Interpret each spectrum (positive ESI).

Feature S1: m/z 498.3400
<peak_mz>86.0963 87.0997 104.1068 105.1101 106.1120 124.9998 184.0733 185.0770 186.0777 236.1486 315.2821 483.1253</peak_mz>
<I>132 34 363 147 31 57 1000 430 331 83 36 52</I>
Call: Small ions: 104.1068 C5H14NO+, 86.0963 C5H12N+. It comes off at 18.3 min.

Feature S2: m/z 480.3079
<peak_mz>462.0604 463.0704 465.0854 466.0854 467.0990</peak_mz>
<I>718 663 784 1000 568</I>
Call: Ion formula C23H47NO7P+; adduct and structure open. A better scan would help confirm this. It comes off at 18.4 min.

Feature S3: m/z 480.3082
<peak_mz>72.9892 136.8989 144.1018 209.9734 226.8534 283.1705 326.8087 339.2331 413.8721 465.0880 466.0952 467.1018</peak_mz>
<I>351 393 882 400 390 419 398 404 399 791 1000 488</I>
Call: Ion formula C23H47NO7P+; adduct and structure open. A better scan would help confirm this. It comes off at 18.5 min.

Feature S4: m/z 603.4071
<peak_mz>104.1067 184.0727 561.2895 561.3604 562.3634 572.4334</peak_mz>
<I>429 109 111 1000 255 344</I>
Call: Losses from the precursor: C3H6 to 561.3604. Ion formula C30H60NaO10+; adduct and structure open. Another ion of the same compound would help confirm this. It comes off at 18.6 min.

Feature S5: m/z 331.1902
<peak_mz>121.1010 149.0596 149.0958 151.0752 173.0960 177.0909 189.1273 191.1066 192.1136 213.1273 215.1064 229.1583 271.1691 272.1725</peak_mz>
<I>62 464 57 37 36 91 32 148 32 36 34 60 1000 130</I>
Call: Losses from the precursor: C2H4O2 to 271.1691. Likely formula C20H26O4 ([M+H]+, ion C20H27O4+). Estimated probability 0.84. It comes off at 18.7 min.

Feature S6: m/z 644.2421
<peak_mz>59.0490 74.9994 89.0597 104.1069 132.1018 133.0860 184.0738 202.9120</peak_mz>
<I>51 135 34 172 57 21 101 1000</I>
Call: Small ions: 132.1018 C6H14NO2+, 104.1069 C5H14NO+, 59.0490 C3H7O+. It comes off at 19.0 min.

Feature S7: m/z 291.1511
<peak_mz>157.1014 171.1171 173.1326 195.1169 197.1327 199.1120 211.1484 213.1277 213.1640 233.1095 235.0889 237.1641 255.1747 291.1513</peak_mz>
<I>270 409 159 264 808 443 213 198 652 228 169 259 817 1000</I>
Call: Losses from the precursor: HCl to 255.1747, C4H8 to 235.0889. Small ions: 173.1326 C13H17+, 171.1171 C13H15+, 157.1014 C12H13+. Ranked ion formulas (unconfirmed): C18H24ClO+ 0.63. It comes off at 19.3 min.

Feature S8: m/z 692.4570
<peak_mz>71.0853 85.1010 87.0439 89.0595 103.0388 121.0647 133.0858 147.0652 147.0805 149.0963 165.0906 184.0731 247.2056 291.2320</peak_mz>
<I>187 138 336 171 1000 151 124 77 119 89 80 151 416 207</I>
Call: [M+NH4]+ of C35H62O12; a weak lead is CCCCCCCCCc1ccc(OCCOCCOCCOCCOCCOCCOCCOCCOCCOCC(=O)O)cc1 or something close to it. Estimated probability 0.53. It comes off at 19.4 min.
Structure candidates for C35H62O12 [M+NH4]+, most likely first: CCCCCCCCCc1ccc(OCCOCCOCCOCCOCCOCCOCCOCCOCCOCC(=O)O)cc1 0.42 | CCC(C)CCC(CC)c1ccc(OCCOCCOCCOCCOCCOCCOCCOCCOCCOCC(=O)O)cc1 0.06 | other 0.52

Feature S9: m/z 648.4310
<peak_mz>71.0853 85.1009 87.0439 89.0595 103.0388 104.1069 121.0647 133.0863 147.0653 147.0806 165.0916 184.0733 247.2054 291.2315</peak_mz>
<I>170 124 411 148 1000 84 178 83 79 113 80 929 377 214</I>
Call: Small ions: 121.0647 C8H9O+, 103.0388 C4H7O3+, 87.0439 C4H7O2+. It comes off at 19.4 min.

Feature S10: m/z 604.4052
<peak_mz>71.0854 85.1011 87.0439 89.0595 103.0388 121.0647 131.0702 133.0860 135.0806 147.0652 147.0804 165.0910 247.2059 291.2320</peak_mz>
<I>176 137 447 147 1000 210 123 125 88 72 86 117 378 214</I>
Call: [M+NH4]+ of C31H54O10; a weak lead is CCCCCCCCCc1ccc(OCCOCCOCCOCCOCCOCCOCCOCC(=O)O)cc1 or something close to it. Likely class: Phenol ethers. Estimated probability 0.52. It comes off at 19.4 min.
Structure candidates for C31H54O10 [M+NH4]+, most likely first: CCCCCCCCCc1ccc(OCCOCCOCCOCCOCCOCCOCCOCC(=O)O)cc1 0.39 | CCC(C)CCC(CC)c1ccc(OCCOCCOCCOCCOCCOCCOCCOCC(=O)O)cc1 0.05 | CCCCCCC(C)(C)c1ccc(OCCOCCOCCOCCOCCOCCOCCOCC(=O)O)cc1 (in silico) 0.03 | other 0.53

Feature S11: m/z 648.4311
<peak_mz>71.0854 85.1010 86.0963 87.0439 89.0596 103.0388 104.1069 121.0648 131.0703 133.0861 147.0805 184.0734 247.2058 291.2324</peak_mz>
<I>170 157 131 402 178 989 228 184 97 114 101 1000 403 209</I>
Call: Small ions: 104.1069 C5H14NO+, 103.0388 C4H7O3+, 87.0439 C4H7O2+. It comes off at 19.4 min.

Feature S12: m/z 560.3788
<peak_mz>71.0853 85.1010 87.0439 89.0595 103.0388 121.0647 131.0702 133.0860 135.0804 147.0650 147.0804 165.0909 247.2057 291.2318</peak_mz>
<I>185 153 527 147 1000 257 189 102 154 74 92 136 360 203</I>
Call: [M+NH4]+ of C29H50O9; a weak lead is CCCCCCCCCc1ccc(OCCOCCOCCOCCOCCOCCOCC(=O)O)cc1 or something close to it. Estimated probability 0.52. It comes off at 19.4 min.
Structure candidates for C29H50O9 [M+NH4]+, most likely first: CCCCCCCCCc1ccc(OCCOCCOCCOCCOCCOCCOCC(=O)O)cc1 0.36 | CCC(C)CCC(CC)c1ccc(OCCOCCOCCOCCOCCOCCOCC(=O)O)cc1 0.08 | other 0.56

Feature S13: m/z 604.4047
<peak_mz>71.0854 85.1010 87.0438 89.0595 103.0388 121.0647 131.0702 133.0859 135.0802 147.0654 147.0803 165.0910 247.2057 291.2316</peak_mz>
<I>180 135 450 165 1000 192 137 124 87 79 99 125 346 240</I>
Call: [M+NH4]+ of C31H54O10; a weak lead is CCCCCCCCCc1ccc(OCCOCCOCCOCCOCCOCCOCCOCC(=O)O)cc1 or something close to it. Likely class: Phenol ethers. Estimated probability 0.52. It comes off at 19.4 min.
Structure candidates for C31H54O10 [M+NH4]+, most likely first: CCCCCCCCCc1ccc(OCCOCCOCCOCCOCCOCCOCCOCC(=O)O)cc1 0.39 | CCC(C)CCC(CC)c1ccc(OCCOCCOCCOCCOCCOCCOCCOCC(=O)O)cc1 0.05 | CCCCCCC(C)(C)c1ccc(OCCOCCOCCOCCOCCOCCOCCOCC(=O)O)cc1 (in silico) 0.03 | other 0.53

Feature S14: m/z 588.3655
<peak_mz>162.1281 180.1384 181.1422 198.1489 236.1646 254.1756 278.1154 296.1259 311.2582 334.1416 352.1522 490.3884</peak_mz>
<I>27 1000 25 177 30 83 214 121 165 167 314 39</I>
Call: Ranked ion formulas (unconfirmed): C30H55NO8P+ 0.53. If right, neutral C30H54NO8P, [M+H]+. It comes off at 19.6 min.

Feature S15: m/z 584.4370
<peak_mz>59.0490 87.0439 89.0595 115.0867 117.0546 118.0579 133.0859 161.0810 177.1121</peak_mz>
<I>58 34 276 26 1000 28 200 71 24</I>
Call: [M+NH4]+ of C29H58O10; a weak lead is CCCCCCCCCCCCOCCOCCOCCOCCOCCOCCOCCOCC(=O)OC or something close to it. Likely class: Carboxylic acids and derivatives. Estimated probability 0.62. It comes off at 20.0 min.
Structure candidates for C29H58O10 [M+NH4]+, most likely first: CCCCCCCCCCCCOCCOCCOCCOCCOCCOCCOCCOCC(=O)OC 0.62 | other 0.38

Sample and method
Source given for the study: environmental samples
Acquired on: Q Exactive
Preparation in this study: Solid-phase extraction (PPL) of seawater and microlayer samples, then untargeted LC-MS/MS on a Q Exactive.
Sample: setting: seaspray mesocosm; extract: solid-phase extraction (PPL); material: total organic matter
Data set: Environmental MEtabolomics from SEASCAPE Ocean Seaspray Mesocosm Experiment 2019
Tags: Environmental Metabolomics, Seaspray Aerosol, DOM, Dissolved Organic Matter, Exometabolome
